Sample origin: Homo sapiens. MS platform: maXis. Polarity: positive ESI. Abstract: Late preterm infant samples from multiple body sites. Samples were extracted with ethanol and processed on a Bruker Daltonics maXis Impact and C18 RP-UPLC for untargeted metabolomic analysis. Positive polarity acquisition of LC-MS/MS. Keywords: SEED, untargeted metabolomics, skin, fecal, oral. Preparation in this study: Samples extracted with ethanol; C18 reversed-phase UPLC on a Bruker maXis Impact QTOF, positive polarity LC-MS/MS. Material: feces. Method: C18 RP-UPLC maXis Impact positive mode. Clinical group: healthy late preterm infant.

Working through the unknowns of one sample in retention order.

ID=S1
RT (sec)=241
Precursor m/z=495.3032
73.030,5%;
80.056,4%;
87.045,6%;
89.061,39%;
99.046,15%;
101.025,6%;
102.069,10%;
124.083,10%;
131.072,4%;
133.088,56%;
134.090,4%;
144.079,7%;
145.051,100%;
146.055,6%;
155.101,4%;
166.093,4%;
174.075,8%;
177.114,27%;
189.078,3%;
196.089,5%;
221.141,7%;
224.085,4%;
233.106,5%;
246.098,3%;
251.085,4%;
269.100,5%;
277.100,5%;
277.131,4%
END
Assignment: Low-mass fragments fit 89.061 C4H9O2+, 87.045 C4H7O2+. No confident formula. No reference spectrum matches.

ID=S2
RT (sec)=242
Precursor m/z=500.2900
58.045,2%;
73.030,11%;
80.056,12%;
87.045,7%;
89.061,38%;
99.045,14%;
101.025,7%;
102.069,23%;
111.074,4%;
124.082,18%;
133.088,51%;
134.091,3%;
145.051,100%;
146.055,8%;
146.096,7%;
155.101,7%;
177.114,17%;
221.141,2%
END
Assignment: Low-mass fragments fit 89.061 C4H9O2+, 87.045 C4H7O2+, 73.030 C3H5O2+. No confident formula. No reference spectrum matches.

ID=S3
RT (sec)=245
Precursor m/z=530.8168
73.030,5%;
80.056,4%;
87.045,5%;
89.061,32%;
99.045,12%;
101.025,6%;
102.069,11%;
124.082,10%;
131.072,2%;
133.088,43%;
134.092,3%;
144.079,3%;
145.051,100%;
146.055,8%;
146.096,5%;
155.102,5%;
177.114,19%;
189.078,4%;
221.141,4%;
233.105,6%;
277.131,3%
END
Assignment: Low-mass fragments fit 89.061 C4H9O2+, 87.045 C4H7O2+. No confident formula. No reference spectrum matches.

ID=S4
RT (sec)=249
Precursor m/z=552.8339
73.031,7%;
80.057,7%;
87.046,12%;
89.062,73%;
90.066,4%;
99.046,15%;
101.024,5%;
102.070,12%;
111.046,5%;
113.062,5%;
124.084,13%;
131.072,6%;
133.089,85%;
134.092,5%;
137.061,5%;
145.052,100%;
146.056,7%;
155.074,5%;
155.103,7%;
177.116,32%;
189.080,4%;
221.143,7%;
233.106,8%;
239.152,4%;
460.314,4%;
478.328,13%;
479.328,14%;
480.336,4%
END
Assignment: Low-mass fragments fit 89.062 C4H9O2+, 87.046 C4H7O2+. No confident formula. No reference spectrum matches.

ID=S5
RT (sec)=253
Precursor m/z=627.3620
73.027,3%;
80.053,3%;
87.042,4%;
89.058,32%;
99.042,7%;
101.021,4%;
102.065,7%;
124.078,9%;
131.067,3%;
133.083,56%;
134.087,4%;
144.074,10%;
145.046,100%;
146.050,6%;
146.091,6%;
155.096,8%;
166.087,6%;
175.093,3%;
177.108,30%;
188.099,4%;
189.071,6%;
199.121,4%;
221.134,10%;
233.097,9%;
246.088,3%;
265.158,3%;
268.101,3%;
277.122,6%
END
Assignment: Low-mass fragments fit 124.078 C7H10NO+, 102.065 C3H8N3O+. No confident formula. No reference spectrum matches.

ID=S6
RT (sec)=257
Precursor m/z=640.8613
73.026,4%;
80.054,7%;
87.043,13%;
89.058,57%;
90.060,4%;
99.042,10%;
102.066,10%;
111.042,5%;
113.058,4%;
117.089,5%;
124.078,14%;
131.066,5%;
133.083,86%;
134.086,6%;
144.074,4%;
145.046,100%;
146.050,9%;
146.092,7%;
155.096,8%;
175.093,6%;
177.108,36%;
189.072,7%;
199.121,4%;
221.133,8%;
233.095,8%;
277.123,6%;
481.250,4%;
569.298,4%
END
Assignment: Low-mass fragments fit 146.092 C5H12N3O2+, 124.078 C7H10NO+, 87.043 C4H7O2+. No confident formula. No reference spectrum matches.

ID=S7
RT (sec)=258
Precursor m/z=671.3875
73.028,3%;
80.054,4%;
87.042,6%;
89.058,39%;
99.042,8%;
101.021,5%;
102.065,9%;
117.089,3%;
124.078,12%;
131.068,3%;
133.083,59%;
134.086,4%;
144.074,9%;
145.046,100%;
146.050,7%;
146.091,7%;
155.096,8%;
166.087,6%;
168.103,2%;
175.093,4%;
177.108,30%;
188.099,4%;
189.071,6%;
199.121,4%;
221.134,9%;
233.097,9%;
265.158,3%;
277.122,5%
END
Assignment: Low-mass fragments fit 124.078 C7H10NO+, 102.065 C3H8N3O+. No confident formula. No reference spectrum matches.

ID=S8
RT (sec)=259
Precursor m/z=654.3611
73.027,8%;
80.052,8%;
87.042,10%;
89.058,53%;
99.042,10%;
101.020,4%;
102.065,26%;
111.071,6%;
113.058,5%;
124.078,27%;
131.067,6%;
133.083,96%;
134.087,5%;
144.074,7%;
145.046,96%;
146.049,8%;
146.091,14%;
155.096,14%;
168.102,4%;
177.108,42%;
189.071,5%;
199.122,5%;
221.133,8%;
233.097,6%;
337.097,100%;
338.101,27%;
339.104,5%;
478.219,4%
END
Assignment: Low-mass fragments fit 124.078 C7H10NO+, 102.065 C3H8N3O+. No confident formula. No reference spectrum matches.

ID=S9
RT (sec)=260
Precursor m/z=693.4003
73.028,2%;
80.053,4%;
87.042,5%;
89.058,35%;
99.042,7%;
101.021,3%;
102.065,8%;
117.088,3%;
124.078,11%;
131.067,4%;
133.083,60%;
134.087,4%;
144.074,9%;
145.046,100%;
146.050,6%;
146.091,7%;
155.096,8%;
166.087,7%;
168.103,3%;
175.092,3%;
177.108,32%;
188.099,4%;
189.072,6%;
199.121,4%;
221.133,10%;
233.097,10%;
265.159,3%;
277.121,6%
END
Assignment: Low-mass fragments fit 124.078 C7H10NO+, 102.065 C3H8N3O+. No confident formula. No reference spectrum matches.

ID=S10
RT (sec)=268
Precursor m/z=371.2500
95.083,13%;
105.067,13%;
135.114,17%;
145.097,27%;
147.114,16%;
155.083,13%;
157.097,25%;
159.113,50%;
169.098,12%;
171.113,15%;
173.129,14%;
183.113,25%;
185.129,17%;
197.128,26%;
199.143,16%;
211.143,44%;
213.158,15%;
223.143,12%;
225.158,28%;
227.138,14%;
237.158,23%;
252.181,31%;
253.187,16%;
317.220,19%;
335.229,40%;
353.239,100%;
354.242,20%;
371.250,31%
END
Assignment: Precursor loses H2O to 353.239, 2 H2O to 335.229, 3 H2O to 317.220. Low-mass fragments fit 145.097 C6H13N2O2+. Ranked ion formulas (unconfirmed): C18H35N4O2S+ (86% of fragment height). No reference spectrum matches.

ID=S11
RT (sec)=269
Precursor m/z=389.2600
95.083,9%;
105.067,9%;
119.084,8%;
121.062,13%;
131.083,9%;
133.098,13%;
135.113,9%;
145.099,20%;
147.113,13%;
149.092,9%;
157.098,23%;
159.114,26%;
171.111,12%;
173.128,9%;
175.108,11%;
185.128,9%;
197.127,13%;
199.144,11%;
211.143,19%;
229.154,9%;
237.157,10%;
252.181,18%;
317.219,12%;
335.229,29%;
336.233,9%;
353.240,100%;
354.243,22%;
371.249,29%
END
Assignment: Precursor loses H2O to 371.249, 2 H2O to 353.240, 3 H2O to 335.229. Low-mass fragments fit 147.113 C6H15N2O2+. No confident formula. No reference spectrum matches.

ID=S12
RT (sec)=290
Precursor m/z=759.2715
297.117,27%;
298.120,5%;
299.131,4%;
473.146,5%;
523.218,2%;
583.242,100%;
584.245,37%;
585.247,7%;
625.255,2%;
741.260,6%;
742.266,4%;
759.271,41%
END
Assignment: Precursor loses C6H8O6 to 583.242. Ranked ion formulas (unconfirmed): C41H43O14+ (95% of fragment height). Top candidate: [M+H]+ of C41H42O14. If C41H43O14+: fragment formulas: 741.260 C41H41O13+, 297.117 C18H17O4+. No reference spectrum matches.

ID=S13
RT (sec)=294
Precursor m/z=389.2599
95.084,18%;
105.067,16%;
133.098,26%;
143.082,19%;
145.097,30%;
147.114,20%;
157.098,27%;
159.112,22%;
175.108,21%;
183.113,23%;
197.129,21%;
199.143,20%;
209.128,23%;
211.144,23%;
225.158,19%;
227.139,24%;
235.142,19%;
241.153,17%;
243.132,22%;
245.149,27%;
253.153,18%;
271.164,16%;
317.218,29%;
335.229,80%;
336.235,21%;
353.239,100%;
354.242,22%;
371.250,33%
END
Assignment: Precursor loses H2O to 371.250, 2 H2O to 353.239, 3 H2O to 335.229. No confident formula. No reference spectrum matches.

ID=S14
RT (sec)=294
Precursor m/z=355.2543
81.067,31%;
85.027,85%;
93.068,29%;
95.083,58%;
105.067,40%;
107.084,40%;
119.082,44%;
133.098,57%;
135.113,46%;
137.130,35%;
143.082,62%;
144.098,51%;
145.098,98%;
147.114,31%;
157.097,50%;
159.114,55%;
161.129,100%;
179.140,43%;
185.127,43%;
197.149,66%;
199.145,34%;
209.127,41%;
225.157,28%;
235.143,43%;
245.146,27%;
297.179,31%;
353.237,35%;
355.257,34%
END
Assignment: Ranked ion formulas (unconfirmed): C19H36N2O2P+ (62% of fragment height). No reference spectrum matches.

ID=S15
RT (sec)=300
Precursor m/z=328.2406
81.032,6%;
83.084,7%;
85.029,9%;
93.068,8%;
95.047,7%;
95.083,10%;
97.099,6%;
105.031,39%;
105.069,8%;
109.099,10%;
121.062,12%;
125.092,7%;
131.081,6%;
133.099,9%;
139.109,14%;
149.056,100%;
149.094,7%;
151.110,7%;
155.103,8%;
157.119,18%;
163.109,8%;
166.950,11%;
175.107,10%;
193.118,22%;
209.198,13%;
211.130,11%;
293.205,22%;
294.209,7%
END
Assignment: Precursor loses H2O + NH3 to 293.205. Low-mass fragments fit 85.029 C4H5O2+, 83.084 C6H11+. No confident formula. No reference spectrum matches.

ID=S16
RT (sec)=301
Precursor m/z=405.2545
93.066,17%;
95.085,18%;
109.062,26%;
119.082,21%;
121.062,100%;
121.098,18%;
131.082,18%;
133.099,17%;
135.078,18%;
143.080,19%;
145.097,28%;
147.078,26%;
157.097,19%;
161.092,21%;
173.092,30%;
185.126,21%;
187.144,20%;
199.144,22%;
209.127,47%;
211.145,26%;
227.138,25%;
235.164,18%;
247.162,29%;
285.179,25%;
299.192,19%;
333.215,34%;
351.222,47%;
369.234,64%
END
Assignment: Precursor loses 2 H2O to 369.234, 3 H2O to 351.222. No confident formula. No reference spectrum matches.

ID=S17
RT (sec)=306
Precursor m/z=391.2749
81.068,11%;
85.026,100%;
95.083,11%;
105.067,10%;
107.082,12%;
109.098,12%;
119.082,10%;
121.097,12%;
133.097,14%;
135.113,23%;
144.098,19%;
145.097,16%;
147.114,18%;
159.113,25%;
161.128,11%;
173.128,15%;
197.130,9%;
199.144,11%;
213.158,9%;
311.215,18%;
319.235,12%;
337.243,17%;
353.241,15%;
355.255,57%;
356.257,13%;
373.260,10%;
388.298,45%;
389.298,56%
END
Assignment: Precursor loses 2 H2O to 355.255, 3 H2O to 337.243. Low-mass fragments fit 135.113 C5H15N2O2+, 121.097 C4H13N2O2+. No confident formula. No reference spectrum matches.

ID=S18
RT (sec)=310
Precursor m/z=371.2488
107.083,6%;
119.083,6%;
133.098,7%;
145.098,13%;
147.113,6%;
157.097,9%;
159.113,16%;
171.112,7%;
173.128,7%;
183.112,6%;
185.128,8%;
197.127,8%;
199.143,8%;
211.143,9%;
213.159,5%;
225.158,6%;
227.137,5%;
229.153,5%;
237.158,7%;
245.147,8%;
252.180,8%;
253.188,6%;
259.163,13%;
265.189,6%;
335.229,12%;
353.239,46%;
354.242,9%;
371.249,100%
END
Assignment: Precursor loses H2O to 353.239, 2 H2O to 335.229. No confident formula. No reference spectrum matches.

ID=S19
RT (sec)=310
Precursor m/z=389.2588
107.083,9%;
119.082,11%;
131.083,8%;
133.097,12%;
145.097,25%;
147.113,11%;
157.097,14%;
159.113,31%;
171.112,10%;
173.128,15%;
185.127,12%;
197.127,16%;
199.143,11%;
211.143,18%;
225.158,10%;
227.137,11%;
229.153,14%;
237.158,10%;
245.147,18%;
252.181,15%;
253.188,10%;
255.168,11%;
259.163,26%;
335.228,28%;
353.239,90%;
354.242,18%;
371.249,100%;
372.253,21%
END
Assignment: Precursor loses H2O to 371.249, 2 H2O to 353.239, 3 H2O to 335.228. Low-mass fragments fit 147.113 C6H15N2O2+. No confident formula. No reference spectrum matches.
